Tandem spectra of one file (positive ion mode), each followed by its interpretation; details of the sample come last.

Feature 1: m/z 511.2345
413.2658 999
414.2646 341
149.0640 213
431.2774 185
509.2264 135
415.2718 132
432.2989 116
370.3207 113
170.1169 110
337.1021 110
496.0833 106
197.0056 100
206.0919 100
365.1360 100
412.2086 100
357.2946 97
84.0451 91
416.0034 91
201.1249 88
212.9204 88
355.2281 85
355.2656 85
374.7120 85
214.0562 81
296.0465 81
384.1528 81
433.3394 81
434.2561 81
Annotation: Ion C24H40NaO8S+, likely [M+Na]+ of C24H40O8S; structure open. Likely class: Steroids and steroid derivatives. Retention time: 239 s.
Annotated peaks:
431.2774 C24H40NaO5+ loss of SO3
413.2658 C24H38NaO4+ loss of H2O4S
201.1249 C12H18NaO+
149.0640 C6H13O2S+

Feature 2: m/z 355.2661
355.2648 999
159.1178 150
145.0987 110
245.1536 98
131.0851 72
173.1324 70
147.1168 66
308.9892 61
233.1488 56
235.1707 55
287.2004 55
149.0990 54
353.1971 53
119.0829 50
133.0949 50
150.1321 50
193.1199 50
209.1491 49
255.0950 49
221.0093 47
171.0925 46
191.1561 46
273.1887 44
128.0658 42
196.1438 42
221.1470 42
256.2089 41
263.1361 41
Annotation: Ion formula C24H35O2+; adduct and structure open. This scan alone may not settle the call. Retention time: 240 s.

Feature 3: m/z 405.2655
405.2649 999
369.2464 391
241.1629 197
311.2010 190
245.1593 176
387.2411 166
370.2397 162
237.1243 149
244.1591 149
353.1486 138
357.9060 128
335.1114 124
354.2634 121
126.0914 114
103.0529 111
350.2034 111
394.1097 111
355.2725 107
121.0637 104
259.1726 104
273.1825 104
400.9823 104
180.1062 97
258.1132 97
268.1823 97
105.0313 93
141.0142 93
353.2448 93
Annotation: Ion formula C24H37O5+; adduct and structure open. This scan alone may not settle the call. Retention time: 245 s.

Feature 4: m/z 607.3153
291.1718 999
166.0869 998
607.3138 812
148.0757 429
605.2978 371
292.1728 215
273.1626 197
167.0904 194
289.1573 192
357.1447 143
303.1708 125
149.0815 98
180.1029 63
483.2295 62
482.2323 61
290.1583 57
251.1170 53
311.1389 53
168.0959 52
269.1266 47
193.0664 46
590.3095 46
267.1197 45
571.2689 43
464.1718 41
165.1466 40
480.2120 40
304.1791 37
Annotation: Ion formula probably C33H43N4O7+. Likely class: Tetrapyrroles and derivatives. Retention time: 246 s.
Annotated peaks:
607.3138 C33H43N4O7+ precursor
483.2295 C30H31N2O4+ loss of C3H12N2O3
480.2120 C26H30N3O6+ loss of C7H13NO
464.1718 C26H26NO7+ loss of C7H17N3
357.1447 C19H21N2O5+
311.1389 C18H19N2O3+
303.1708 C17H23N2O3+
291.1718 C16H23N2O3+
273.1626 C21H21+
267.1197 C9H19N2O7+
251.1170 C16H15N2O+
193.0664 C14H9O+
180.1029 C10H14NO2+
166.0869 C9H12NO2+
148.0757 C9H10NO+

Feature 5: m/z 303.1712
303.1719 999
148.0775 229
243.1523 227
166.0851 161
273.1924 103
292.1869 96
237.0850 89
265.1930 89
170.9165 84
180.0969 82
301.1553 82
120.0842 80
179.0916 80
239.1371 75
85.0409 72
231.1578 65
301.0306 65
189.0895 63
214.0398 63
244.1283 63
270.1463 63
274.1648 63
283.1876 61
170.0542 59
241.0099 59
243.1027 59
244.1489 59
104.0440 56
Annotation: Ion formula C17H23N2O3+; adduct and structure open. This scan alone may not settle the call. Retention time: 248 s.

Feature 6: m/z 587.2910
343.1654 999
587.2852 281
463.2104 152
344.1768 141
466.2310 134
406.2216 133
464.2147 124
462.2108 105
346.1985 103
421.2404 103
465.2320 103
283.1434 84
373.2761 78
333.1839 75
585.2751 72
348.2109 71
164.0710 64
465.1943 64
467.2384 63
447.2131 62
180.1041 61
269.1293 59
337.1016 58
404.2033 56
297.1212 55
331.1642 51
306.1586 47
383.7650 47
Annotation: Ion formula probably C33H39N4O6+. This scan alone may not settle the call. Retention time: 248 s.
Annotated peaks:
587.2852 C33H39N4O6+ precursor
466.2310 C26H32N3O5+ loss of C7H7NO
465.2320 C29H29N4O2+ loss of C4H10O4
464.2147 C26H30N3O5+ loss of C7H9NO
463.2104 C28H31O6+ loss of C5H8N4
406.2216 C22H32NO6+ loss of C11H7N3
404.2033 C29H26NO+ loss of C4H13N3O5
348.2109 C15H30N3O6+
346.1985 C15H28N3O6+
344.1768 C22H22N3O+
343.1654 C19H23N2O4+
333.1839 C23H25O2+
331.1642 C18H23N2O4+
306.1586 C19H20N3O+
283.1434 C17H19N2O2+
269.1293 C16H17N2O2+
164.0710 C9H10NO2+
Structure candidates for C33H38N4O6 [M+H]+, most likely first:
0.29 C=CC1=C(C)C(Cc2[nH]c(C=c3[nH]c(=CC4=NC(=O)C(C)C4=CC)c(C)c3CCC(=O)O)c(CCC(=O)O)c2C)NC1=O
0.71 not listed

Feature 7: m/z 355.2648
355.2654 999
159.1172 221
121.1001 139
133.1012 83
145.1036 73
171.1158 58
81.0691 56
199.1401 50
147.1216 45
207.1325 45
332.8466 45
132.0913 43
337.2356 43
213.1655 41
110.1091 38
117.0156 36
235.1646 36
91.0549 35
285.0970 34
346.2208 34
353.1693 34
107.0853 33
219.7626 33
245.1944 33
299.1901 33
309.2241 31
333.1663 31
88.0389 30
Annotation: Ion formula probably C24H35O2+. Retention time: 250 s.

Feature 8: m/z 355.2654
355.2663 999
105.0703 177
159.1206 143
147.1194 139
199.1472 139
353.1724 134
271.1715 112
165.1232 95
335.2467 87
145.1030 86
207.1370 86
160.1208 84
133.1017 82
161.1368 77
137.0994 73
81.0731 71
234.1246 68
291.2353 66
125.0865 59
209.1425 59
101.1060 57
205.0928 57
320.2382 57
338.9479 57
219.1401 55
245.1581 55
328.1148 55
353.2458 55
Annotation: Ion formula C24H35O2+; adduct and structure open. This scan alone may not settle the call. Retention time: 251 s.

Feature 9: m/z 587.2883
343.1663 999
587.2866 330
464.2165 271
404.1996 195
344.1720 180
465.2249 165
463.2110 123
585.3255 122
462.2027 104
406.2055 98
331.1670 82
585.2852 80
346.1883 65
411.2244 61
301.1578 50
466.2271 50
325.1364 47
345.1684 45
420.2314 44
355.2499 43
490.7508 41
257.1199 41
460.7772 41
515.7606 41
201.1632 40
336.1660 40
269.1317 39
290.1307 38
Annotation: Ion formula probably C33H39N4O6+. Retention time: 251 s.
Annotated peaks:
587.2866 C33H39N4O6+ precursor
465.2249 C28H33O6+ loss of C5H6N4
464.2165 C26H30N3O5+ loss of C7H9NO
463.2110 C28H31O6+ loss of C5H8N4
462.2027 C26H28N3O5+ loss of C7H11NO
411.2244 C19H31N4O6+ loss of C14H8
343.1663 C19H23N2O4+
301.1578 C22H21O+
Structure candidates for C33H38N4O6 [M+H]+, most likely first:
0.14 C=CC1=C(C)C(Cc2[nH]c(C=c3[nH]c(=CC4=NC(=O)C(C)C4=CC)c(C)c3CCC(=O)O)c(CCC(=O)O)c2C)NC1=O
0.04 Phycourobilin, C=CC1=C(C)C(CC2=NC(=Cc3[nH]c(CC4NC(=O)C(C)=C4C=C)c(C)c3CCC(=O)O)C(CCC(=O)O)=C2C)NC1=O
0.82 not listed

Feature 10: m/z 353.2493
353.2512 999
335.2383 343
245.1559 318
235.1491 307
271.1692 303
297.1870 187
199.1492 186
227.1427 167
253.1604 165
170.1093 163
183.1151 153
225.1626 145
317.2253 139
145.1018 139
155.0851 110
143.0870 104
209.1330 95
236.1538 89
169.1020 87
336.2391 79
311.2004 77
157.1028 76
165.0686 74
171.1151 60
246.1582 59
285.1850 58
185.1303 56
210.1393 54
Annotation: Mass differences fit H2O to 335.2383, C3H6 to 311.2004, C4H8 to 297.1870, C5H8 to 285.1850. By mass alone: 169.1020 C13H13+, 145.1018 C11H13+. Retention time: 252 s.

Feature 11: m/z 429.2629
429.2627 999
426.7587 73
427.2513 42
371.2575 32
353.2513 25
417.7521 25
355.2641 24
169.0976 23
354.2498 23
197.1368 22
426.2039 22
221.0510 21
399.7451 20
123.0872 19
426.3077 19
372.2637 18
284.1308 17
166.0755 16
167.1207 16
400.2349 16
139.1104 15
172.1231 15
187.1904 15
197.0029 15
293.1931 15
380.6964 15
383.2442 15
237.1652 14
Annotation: Ion formula probably C24H38NaO5+. This scan alone may not settle the call. Retention time: 252 s.

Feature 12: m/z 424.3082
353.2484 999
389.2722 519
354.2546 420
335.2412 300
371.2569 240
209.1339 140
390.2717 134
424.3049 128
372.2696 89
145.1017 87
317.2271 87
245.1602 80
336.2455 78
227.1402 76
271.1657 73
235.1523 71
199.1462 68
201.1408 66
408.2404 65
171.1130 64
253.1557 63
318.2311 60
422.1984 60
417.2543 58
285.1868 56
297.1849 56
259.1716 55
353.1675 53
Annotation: Ion formula C24H42NO5+; adduct and structure open. Likely class: Steroids and steroid derivatives. This scan alone may not settle the call. Retention time: 252 s.
Annotated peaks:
424.3049 C24H42NO5+ precursor
371.2569 C24H35O3+ loss of 2 H2O + NH3
353.2484 C24H33O2+ loss of H9NO3
235.1523 C11H23O5+ loss of C13H19N
209.1339 C16H17+
145.1017 C11H13+

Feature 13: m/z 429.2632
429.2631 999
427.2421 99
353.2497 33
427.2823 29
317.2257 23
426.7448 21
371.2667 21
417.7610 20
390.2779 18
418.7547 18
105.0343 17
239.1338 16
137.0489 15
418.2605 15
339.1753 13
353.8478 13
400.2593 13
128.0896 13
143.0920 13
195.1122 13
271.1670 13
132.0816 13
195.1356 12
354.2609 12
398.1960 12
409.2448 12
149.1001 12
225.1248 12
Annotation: Ion formula probably C24H38NaO5+. This scan alone may not settle the call. Retention time: 253 s.

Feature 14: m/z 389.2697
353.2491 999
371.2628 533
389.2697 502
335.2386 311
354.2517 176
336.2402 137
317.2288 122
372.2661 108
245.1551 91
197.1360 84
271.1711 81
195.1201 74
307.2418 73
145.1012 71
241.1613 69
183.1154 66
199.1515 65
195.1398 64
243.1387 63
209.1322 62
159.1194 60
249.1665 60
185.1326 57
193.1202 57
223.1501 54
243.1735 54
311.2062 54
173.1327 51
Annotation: [M+H-H2O]+ of C24H38O5; best candidate, uncertain: 7-Ketodeoxycholic acid, CC(CCC(=O)O)C1CCC2C3C(=O)CC4CC(O)CCC4(C)C3CC(O)C12C. Likely class: Steroids and steroid derivatives. Retention time: 254 s.
Annotated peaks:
389.2697 C24H37O4+ precursor
353.2491 C24H33O2+ loss of 2 H2O
335.2386 C24H31O+ loss of 3 H2O
317.2288 C24H29+ loss of H8O4
307.2418 C23H31+ loss of CH6O4
271.1711 C18H23O2+ loss of C6H14O2
245.1551 C16H21O2+ loss of C8H16O2
243.1735 C17H23O+ loss of C7H14O3
243.1387 C16H19O2+ loss of C8H18O2
209.1322 C16H17+ loss of C8H20O4
185.1326 C14H17+
173.1327 C13H17+
145.1012 C11H13+
Structure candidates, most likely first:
0.70 7-Ketodeoxycholic acid, CC(CCC(=O)O)C1CCC2C3C(=O)CC4CC(O)CCC4(C)C3CC(O)C12C as [M+H-H2O]+
0.04 CC(CCC(=O)O)C1CCC2C3=CCC4CC(O)CCC4(C)C3=CC(O)C21C as [M+H]+
0.26 not listed

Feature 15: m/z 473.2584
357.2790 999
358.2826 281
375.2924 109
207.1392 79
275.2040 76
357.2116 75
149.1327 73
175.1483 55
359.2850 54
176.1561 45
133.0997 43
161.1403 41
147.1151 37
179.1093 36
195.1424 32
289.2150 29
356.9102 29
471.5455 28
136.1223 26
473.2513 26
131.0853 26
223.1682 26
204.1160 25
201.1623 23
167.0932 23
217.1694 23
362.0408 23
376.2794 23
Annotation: Ion formula C24H41O7S+; adduct and structure open. Retention time: 262 s.

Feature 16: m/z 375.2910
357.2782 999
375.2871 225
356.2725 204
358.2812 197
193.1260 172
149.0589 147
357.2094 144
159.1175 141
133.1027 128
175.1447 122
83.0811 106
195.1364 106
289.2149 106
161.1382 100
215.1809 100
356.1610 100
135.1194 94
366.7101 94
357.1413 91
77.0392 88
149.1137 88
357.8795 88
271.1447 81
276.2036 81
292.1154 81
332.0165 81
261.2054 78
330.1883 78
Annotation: Ion formula probably C24H39O3+. Retention time: 262 s.
Annotated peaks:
375.2871 C24H39O3+ precursor
357.2782 C24H37O2+ loss of H2O
289.2149 C19H29O2+ loss of C5H10O
215.1809 C16H23+ loss of C8H16O3
159.1175 C12H15+
149.0589 C9H9O2+
77.0392 C6H5+

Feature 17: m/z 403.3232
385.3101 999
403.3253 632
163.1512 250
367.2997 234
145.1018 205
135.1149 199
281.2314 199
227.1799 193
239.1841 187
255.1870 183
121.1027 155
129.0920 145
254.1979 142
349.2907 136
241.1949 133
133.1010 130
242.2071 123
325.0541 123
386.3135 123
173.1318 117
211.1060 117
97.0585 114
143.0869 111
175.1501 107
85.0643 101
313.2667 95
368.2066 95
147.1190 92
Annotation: Mass differences fit 2 H2O to 367.2997, 3 H2O to 349.2907. Candidate ion formulas, none certain: C26H43O3+ (score 0.72, explains 49%). If C26H43O3+: fragment formulas: 385.3101 C26H41O2+, 367.2997 C26H39O+, 349.2907 C26H37+, 241.1949 C18H25+, 227.1799 C17H23+, 173.1318 C13H17+, 145.1018 C11H13+, 143.0869 C11H11+, 133.1010 C10H13+, 129.0920 C7H13O2+, 85.0643 C5H9O+. Retention time: 264 s.

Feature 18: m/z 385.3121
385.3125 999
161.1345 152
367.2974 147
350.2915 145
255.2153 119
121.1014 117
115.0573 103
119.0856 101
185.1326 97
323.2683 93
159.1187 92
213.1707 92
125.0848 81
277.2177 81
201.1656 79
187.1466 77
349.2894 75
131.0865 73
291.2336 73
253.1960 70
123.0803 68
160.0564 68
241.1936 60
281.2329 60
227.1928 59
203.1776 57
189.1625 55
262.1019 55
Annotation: Ion formula probably C26H41O2+. This scan alone may not settle the call. Retention time: 266 s.

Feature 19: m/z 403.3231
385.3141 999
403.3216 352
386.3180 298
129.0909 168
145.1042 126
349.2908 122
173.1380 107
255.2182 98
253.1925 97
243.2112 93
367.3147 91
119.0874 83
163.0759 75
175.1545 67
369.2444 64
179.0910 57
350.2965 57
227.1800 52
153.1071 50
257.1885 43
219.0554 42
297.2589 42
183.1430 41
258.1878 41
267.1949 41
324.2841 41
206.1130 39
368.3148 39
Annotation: Ion formula probably C26H43O3+. Retention time: 267 s.

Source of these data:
Species: Homo sapiens
Acquired on: impact
Study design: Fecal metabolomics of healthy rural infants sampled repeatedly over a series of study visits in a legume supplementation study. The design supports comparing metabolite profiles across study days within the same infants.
Run details: material: feces; time: day 2; clinical group: healthy; extract: ethanol-water (9:1); method: C18 reverse phase, ESI positive, Maxis Impact HD
Study: Malawi Legume Study
Repository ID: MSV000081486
